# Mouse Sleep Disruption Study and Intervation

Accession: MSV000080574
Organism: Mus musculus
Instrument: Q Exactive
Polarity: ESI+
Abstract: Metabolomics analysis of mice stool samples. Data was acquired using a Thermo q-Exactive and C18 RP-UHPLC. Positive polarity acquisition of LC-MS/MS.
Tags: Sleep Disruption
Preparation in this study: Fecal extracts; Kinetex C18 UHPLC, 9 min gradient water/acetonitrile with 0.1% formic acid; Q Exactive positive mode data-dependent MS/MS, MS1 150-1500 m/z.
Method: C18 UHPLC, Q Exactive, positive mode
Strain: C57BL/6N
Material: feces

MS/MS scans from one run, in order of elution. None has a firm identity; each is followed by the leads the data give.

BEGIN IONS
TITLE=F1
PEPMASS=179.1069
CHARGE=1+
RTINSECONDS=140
56.965 2
58.066 9
73.029 1
91.054 22 C7H7+
92.058 1
105.070 5 C8H9+
107.086 1
117.070 5 C9H9+
119.049 21 C8H7O+
119.086 100 C9H11+
120.053 3
120.089 10
133.101 29
134.105 4
137.096 12 C9H13O+
161.096 14 C11H13O+
162.100 2
179.107 19 C11H15O2+ precursor
END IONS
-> Ion C11H15O2+, likely [M+H]+ of C11H14O2; structure open.

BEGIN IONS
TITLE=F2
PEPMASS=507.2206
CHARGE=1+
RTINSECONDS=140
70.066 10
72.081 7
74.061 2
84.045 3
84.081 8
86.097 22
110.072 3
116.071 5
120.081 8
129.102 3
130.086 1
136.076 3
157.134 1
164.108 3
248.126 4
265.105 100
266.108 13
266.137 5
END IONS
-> By mass alone: 120.081 C8H10N+, 86.097 C5H12N+, 84.081 C5H10N+, 72.081 C4H10N+, 70.066 C4H8N+. Often a marker: 86.097 (leucine or isoleucine immonium); isomers are possible. Ranked ion formulas (unconfirmed): C21H35N2O12+ (score 0.10, explains 97%). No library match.

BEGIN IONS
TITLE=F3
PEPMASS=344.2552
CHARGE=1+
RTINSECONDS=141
69.070 3
70.066 6 C4H8N+
72.081 45 C4H10N+
84.081 4 C5H10N+
86.097 100 C5H12N+
87.100 6
89.060 6
95.086 3
116.071 3
122.097 4
132.102 3
133.086 4
185.165 71 C10H21N2O+
186.169 8
199.181 5 C11H23N2O+
204.066 5
213.160 24 C11H21N2O2+
245.187 6 C12H25N2O3+
END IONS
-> [M+H]+ of C17H33N3O4; a weak lead is Val-Leu-Ile, CCC(C)C(NC(=O)C(CC(C)C)NC(=O)C(N)C(C)C)C(=O)O or something close to it. Class: Polypeptides.
Structure candidates for C17H33N3O4 [M+H]+, most likely first: 0.06 Val-Ile-Ile, CCC(C)C(NC(=O)C(NC(=O)C(N)C(C)C)C(C)CC)C(=O)O; 0.04 Val-Ile-Leu, CCC(C)C(NC(=O)C(N)C(C)C)C(=O)NC(CC(C)C)C(=O)O; 0.03 Val-Leu-Ile, CCC(C)C(NC(=O)C(CC(C)C)NC(=O)C(N)C(C)C)C(=O)O; 0.87 none of these

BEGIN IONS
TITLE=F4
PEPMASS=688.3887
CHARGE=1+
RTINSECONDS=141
70.066 21 C4H8N+
72.081 39 C4H10N+
84.045 14 C4H6NO+
84.081 13 C5H10N+
86.097 100 C5H12N+
110.071 9 C5H8N3+
129.066 9 C5H9N2O2+
129.102 8 C6H13N2O+
131.118 31 C6H15N2O+
163.060 13 C6H11O5+
204.063 67 C7H6N7O+
208.097 8 C11H14NO3+
225.124 12 C11H17N2O3+
228.062 20
242.150 22 C11H20N3O3+
258.110 6 C11H12N7O+
298.139 9 C13H20N3O5+
345.143 30
END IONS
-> Ion C30H54N7O11+, likely [M+H]+ of C30H53N7O11; structure open. This scan alone may not settle the call.

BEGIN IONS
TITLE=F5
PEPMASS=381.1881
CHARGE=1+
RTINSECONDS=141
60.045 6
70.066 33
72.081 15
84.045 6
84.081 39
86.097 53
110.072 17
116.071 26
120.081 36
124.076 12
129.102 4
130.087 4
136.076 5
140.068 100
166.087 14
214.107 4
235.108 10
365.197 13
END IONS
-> By mass alone: 124.076 C7H10NO+, 120.081 C8H10N+, 116.071 C5H10NO2+, 86.097 C5H12N+, 84.081 C5H10N+, 84.045 C4H6NO+, 72.081 C4H10N+, 70.066 C4H8N+, 60.045 C2H6NO+. Often a marker: 120.081 (phenylalanine immonium), 86.097 (leucine or isoleucine immonium), 84.081 (lysine or pipecolate immonium); isomers are possible. No formula scored well. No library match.

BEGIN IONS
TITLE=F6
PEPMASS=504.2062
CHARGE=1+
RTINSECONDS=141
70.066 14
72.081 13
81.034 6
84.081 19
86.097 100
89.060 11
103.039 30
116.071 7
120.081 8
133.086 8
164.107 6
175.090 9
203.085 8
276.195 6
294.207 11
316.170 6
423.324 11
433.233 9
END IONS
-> By mass alone: 120.081 C8H10N+, 116.071 C5H10NO2+, 103.039 C4H7O3+, 89.060 C4H9O2+, 86.097 C5H12N+, 84.081 C5H10N+, 81.034 C5H5O+, 72.081 C4H10N+, 70.066 C4H8N+. Often a marker: 86.097 (leucine or isoleucine immonium), 84.081 (lysine or pipecolate immonium); isomers are possible. No formula scored well. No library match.

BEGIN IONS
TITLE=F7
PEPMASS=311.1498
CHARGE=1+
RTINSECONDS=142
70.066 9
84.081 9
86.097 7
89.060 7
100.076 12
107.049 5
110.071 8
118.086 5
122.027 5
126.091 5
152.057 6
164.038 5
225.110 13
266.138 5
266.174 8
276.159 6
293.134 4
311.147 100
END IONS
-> By mass alone: 118.086 C5H12NO2+, 89.060 C4H9O2+, 86.097 C5H12N+, 84.081 C5H10N+, 70.066 C4H8N+. Often a marker: 89.060 (polyethylene glycol unit), 86.097 (leucine or isoleucine immonium), 84.081 (lysine or pipecolate immonium); isomers are possible. No formula scored well. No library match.

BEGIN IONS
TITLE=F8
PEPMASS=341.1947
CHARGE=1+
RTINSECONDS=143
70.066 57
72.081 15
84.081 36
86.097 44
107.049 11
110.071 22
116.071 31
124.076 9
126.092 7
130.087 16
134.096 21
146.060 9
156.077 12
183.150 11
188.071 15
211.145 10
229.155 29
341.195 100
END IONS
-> By mass alone: 134.096 C9H12N+, 130.087 C6H12NO2+, 116.071 C5H10NO2+, 86.097 C5H12N+, 84.081 C5H10N+, 72.081 C4H10N+, 70.066 C4H8N+. Often a marker: 86.097 (leucine or isoleucine immonium), 84.081 (lysine or pipecolate immonium), 70.066 (proline immonium); isomers are possible. No formula scored well. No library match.

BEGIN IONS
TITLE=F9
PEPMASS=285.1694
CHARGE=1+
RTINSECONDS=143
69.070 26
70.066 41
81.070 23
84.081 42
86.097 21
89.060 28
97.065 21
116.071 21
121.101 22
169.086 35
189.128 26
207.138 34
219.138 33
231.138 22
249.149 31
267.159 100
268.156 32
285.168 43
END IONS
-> Mass differences fit H2O to 267.159, 2 H2O to 249.149, 3 H2O to 231.138. By mass alone: 89.060 C4H9O2+, 86.097 C5H12N+, 84.081 C5H10N+, 81.070 C6H9+, 70.066 C4H8N+, 69.070 C5H9+. Often a marker: 89.060 (polyethylene glycol unit), 86.097 (leucine or isoleucine immonium), 84.081 (lysine or pipecolate immonium); isomers are possible. No formula scored well. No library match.

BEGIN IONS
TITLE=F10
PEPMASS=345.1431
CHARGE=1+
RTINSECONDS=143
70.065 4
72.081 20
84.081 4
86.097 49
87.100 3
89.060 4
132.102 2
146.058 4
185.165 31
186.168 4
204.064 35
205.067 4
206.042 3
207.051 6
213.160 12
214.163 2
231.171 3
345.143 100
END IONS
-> Ion formula probably C18H21N2O5+. This ion alone may not settle the call.

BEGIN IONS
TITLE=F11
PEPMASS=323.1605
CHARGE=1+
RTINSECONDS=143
81.070 2
96.081 1
124.076 24 C7H10NO+
125.079 2
136.076 8 C8H10NO+
164.071 100 C9H10NO2+
165.074 10
182.081 90 C9H12NO3+
183.085 9
195.138 2
213.149 2
236.176 2
END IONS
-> Ion formula probably C16H23N2O5+.

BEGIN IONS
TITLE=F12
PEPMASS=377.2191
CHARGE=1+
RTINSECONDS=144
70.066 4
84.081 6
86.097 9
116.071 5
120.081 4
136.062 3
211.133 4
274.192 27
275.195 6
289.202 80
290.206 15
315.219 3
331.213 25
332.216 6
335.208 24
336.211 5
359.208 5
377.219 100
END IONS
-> Mass differences fit C2H2O to 335.208, CH2O2 to 331.213. Ranked ion formulas (unconfirmed): C19H29N4O4+ (score 0.61, explains 85%). Top candidate: [M+H]+ of C19H28N4O4. If C19H29N4O4+: assigned ions: 359.208 C19H27N4O3+, 335.208 C17H27N4O3+, 331.213 C18H27N4O2+, 289.202 C16H25N4O+, 274.192 C16H24N3O+, 211.133 C12H19O3+, 120.081 C8H10N+, 116.071 C5H10NO2+, 86.097 C5H12N+, 84.081 C5H10N+, 70.066 C4H8N+. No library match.

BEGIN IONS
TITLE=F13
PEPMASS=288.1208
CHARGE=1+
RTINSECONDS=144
67.055 5 C5H7+
69.070 5 C5H9+
81.070 7 C6H9+
84.081 8 C5H10N+
85.040 7
85.065 5 C5H9O+
86.097 9 C5H12N+
93.070 6 C7H9+
95.086 6 C7H11+
119.086 6 C9H11+
120.081 5 C8H10N+
122.058 5 C5H9NNaO+
133.101 5
149.096 5 C10H13O+
193.122 5 C12H17O2+
211.132 7 C12H19O3+
235.134 5 C14H19O3+
288.121 100 C14H19NNaO4+ precursor
END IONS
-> Ion formula probably C14H19NNaO4+.

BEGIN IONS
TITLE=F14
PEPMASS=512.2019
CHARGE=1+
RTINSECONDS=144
70.066 17 C4H8N+
72.081 12 C4H10N+
81.070 11 C6H9+
84.081 10 C5H10N+
86.097 27 C5H12N+
120.081 10 C8H10N+
140.071 33 C7H10NO2+
148.076 33 C9H10NO+
239.119 11 C15H15N2O+
267.113 13 C16H15N2O2+
287.139 49 C16H19N2O3+
288.142 11
299.139 28 C17H19N2O3+
309.123 9 C18H17N2O3+
327.134 100 C18H19N2O4+
328.138 18
353.114 21 C19H17N2O5+
468.213 15 C25H30N3O6+
END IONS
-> Ion formula probably C26H30N3O8+.

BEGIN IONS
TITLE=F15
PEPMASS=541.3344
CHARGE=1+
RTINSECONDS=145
70.066 100 C4H8N+
72.081 58 C4H10N+
84.081 53 C5H10N+
86.097 99 C5H12N+
100.076 37 C5H10NO+
110.071 33 C5H8N3+
112.112 21 C7H14N+
116.070 23 C5H10NO2+
120.081 19 C8H10N+
129.102 20 C6H13N2O+
129.139 24 C7H17N2+
136.076 22 C8H10NO+
191.070 87 C11H11O3+
192.074 19
215.140 26 C10H19N2O3+
257.090 85
291.195 22 C18H27O3+
541.339 64 C30H45N4O5+ precursor
END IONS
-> Ion formula probably C30H45N4O5+.

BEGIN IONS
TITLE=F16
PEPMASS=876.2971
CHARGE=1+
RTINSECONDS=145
69.034 7 C4H5O+
81.034 8 C5H5O+
85.029 5 C4H5O2+
96.044 6 C5H6NO+
97.029 11 C5H5O2+
109.029 44 C6H5O2+
126.055 9 C6H8NO2+
127.039 25 C6H7O3+
138.055 100 C7H8NO2+
139.058 5
145.050 12 C6H9O4+
168.066 29 C8H10NO3+
171.066 6 C8H11O4+
186.076 6 C8H12NO4+
199.060 9 C9H11O5+
204.088 19 C8H14NO5+
259.082 12 C11H15O7+
277.093 8 C11H17O8+
END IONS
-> Ion formula probably C34H54NO25+.

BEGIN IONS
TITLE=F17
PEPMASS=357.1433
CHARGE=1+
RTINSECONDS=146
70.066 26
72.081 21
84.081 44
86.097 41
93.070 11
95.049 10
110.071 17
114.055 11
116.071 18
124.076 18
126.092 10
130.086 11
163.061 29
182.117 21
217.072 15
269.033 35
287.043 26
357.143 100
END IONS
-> By mass alone: 116.071 C5H10NO2+, 114.055 C5H8NO2+, 93.070 C7H9+, 86.097 C5H12N+, 84.081 C5H10N+, 72.081 C4H10N+, 70.066 C4H8N+. Often a marker: 86.097 (leucine or isoleucine immonium), 84.081 (lysine or pipecolate immonium), 70.066 (proline immonium); isomers are possible. No formula scored well. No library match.

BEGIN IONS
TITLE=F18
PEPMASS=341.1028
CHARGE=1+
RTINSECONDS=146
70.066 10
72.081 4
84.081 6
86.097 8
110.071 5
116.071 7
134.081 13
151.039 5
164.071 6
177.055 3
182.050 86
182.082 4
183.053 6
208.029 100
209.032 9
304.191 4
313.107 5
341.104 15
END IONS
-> Ion formula probably C19H17O6+. This scan alone may not settle the call.

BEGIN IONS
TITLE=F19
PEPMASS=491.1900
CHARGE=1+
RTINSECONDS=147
70.066 7 C4H8N+
72.081 9 C4H10N+
84.045 2
84.081 8 C5H10N+
86.097 10 C5H12N+
110.071 2
116.071 4
120.081 3
129.102 2
130.050 2
130.086 3
136.076 13 C8H10NO+
148.060 3
203.122 2
243.134 2
257.090 100
258.093 13
277.117 2
END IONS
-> Ion formula probably C24H28N4NaO6+.

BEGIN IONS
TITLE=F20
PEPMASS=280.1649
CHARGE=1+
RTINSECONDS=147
72.081 4 C4H10N+
81.070 3
84.081 5 C5H10N+
108.045 4
120.081 3
121.101 4
124.087 6 C6H10N3+
149.024 4
156.011 4
163.112 4
191.082 9 C10H11N2O2+
204.044 11
217.098 17 C12H13N2O2+
227.127 4
234.125 7 C12H16N3O2+
235.108 100 C12H15N2O3+
236.111 15
245.138 19
END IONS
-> Ion formula probably C14H22N3O3+.

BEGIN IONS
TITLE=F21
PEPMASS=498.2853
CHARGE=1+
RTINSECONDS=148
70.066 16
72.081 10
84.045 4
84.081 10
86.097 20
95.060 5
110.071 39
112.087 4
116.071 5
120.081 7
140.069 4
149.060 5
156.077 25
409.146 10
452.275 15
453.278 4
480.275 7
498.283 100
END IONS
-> Mass differences fit H2O to 480.275. By mass alone: 120.081 C8H10N+, 116.071 C5H10NO2+, 95.060 C5H7N2+, 86.097 C5H12N+, 84.081 C5H10N+, 84.045 C4H6NO+, 72.081 C4H10N+, 70.066 C4H8N+. Often a marker: 120.081 (phenylalanine immonium), 86.097 (leucine or isoleucine immonium), 84.081 (lysine or pipecolate immonium); isomers are possible. No formula scored well. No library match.

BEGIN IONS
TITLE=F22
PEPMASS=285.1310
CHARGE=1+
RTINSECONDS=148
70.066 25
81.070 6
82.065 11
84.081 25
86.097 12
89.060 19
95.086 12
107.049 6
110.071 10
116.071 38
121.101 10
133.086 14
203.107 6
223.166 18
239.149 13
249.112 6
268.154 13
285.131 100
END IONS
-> By mass alone: 116.071 C5H10NO2+, 110.071 C5H8N3+, 95.086 C7H11+, 89.060 C4H9O2+, 86.097 C5H12N+, 84.081 C5H10N+, 82.065 C5H8N+, 81.070 C6H9+, 70.066 C4H8N+. Often a marker: 110.071 (histidine immonium), 89.060 (polyethylene glycol unit), 86.097 (leucine or isoleucine immonium); isomers are possible. Ranked ion formulas (unconfirmed): C10H17N6O4+ (score 0.13, explains 76%). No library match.

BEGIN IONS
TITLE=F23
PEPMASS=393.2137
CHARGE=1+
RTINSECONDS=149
70.065 8 C4H8N+
84.081 6 C5H10N+
86.097 20 C5H12N+
87.056 8 C3H7N2O+
120.081 100 C8H10N+
121.084 8
130.065 24 C9H8N+
149.024 16 C8H5O3+
150.027 8
172.076 8 C11H10NO+
175.087 21 C10H11N2O+
201.123 9 C9H17N2O3+
217.098 24 C12H13N2O2+
234.124 89 C12H16N3O2+
235.127 13
262.119 18 C13H16N3O3+
279.170 6 C15H23N2O3+
359.162 7
END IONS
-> [M+H]+ of C19H28N4O5; a weak lead is Asn-Phe-Leu, CC(C)CC(NC(=O)C(Cc1ccccc1)NC(=O)C(N)CC(N)=O)C(=O)O or something close to it. Class: Polypeptides.
Structure candidates for C19H28N4O5 [M+H]+, most likely first: 0.32 Asn-Phe-Leu, CC(C)CC(NC(=O)C(Cc1ccccc1)NC(=O)C(N)CC(N)=O)C(=O)O; 0.09 Asn-Phe-Ile, CCC(C)C(NC(=O)C(Cc1ccccc1)NC(=O)C(N)CC(N)=O)C(=O)O; 0.59 none of these

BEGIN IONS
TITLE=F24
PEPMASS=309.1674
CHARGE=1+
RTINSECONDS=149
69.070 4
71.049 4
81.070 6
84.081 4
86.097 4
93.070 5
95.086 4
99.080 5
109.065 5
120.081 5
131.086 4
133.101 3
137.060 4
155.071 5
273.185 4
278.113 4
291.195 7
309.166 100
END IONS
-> By mass alone: 131.086 C10H11+, 120.081 C8H10N+, 95.086 C7H11+, 93.070 C7H9+, 86.097 C5H12N+, 84.081 C5H10N+, 81.070 C6H9+, 71.049 C4H7O+, 69.070 C5H9+. Often a marker: 120.081 (phenylalanine immonium), 86.097 (leucine or isoleucine immonium), 84.081 (lysine or pipecolate immonium); isomers are possible. No formula scored well. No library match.

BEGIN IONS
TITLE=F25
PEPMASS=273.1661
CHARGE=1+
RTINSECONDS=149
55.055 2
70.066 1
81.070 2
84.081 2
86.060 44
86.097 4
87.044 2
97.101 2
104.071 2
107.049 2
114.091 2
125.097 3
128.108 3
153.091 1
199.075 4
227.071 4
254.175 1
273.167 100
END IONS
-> Reads as inorganic or metal-containing ion. This scan alone may not settle the call.
